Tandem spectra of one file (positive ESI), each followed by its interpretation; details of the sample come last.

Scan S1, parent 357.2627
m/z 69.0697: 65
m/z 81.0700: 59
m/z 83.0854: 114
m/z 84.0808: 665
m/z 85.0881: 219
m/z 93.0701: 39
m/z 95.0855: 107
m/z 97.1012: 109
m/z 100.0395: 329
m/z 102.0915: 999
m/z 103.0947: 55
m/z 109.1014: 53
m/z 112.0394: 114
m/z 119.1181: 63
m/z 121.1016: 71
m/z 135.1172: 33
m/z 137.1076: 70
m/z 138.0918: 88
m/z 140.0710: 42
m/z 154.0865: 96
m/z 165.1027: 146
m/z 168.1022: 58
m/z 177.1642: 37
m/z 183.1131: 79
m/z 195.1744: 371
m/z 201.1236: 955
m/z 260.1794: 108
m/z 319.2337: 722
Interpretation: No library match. No confident formula. Small ions: 100.0395 C4H6NO2+, 84.0808 C5H10N+, 83.0854 C6H11+. RT = 10.7 min

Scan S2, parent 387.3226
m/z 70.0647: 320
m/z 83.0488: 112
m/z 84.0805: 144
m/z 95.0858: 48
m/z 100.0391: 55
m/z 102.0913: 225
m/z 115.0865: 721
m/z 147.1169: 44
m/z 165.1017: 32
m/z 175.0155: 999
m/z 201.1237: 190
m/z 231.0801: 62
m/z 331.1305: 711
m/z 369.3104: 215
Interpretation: The ion is C21H43N2O4+. Class: Carboxylic acids and derivatives. RT = 11.0 min

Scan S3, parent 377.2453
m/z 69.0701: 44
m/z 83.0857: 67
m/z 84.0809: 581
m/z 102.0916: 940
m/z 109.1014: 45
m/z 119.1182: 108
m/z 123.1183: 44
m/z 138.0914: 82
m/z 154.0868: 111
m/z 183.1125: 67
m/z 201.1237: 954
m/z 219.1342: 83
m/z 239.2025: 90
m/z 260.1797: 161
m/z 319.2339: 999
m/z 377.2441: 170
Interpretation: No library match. No confident formula. Small ions: 154.0868 C8H12NO2+, 102.0916 C5H12NO+, 84.0809 C5H10N+. RT = 10.8 min

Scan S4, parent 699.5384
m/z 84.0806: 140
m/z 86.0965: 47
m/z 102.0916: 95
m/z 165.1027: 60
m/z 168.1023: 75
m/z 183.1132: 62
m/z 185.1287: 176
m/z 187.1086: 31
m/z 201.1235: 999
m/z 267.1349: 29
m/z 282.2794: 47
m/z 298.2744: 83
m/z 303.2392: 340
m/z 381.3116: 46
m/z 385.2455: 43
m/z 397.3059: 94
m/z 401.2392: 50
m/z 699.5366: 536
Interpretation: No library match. No confident formula. Small ions: 102.0916 C5H12NO+, 84.0806 C5H10N+. RT = 10.8 min

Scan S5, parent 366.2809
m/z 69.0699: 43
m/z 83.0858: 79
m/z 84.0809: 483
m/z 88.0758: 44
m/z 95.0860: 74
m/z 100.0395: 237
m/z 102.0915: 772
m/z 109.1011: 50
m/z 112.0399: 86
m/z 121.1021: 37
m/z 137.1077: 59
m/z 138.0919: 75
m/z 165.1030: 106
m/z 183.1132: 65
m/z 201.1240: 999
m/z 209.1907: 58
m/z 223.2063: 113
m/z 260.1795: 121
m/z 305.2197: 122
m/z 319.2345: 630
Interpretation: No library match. No confident formula. Small ions: 112.0399 C5H6NO2+, 100.0395 C4H6NO2+, 84.0809 C5H10N+. RT = 11.1 min

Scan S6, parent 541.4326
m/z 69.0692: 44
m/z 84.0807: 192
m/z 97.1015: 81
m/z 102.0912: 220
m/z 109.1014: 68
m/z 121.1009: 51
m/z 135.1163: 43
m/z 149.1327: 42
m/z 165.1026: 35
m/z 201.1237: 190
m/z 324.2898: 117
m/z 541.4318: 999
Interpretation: Best ion formula, uncertain: C29H57N4O5+. RT = 11.5 min

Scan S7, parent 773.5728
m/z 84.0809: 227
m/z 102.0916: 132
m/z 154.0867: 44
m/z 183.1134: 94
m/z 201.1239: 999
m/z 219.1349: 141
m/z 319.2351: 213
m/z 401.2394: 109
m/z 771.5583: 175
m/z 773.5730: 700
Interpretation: Ion C39H77N6O9+, likely [M+H]+ of C39H76N6O9; structure open. Class: Fatty Acyls. RT = 11.3 min.
Possible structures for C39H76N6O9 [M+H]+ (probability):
- NCCCCCN(O)C(=O)CCC(=O)NCCCCCN(O)C(=O)CCC(=O)NCCCCCN(O)C(=O)CCCCCCCCCCCCCCCO (in silico): 0.16
- other: 0.84

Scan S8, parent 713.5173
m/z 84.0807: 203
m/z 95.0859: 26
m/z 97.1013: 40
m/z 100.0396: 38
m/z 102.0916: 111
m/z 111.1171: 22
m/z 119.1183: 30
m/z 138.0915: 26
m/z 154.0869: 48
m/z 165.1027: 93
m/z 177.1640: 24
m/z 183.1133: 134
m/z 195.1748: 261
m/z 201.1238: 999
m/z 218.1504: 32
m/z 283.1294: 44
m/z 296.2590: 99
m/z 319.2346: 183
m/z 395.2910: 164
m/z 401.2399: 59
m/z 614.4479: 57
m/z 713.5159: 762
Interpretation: Best ion formula, uncertain: C36H69N6O8+. RT = 10.7 min

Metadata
Organism or sample type: Tenacibaculum
MS platform: impact II
Medium: agar
Strain: Cn-5-34
Extract: Wet
Data set: Bacterial Isolates from Scleractinia Coral
Repository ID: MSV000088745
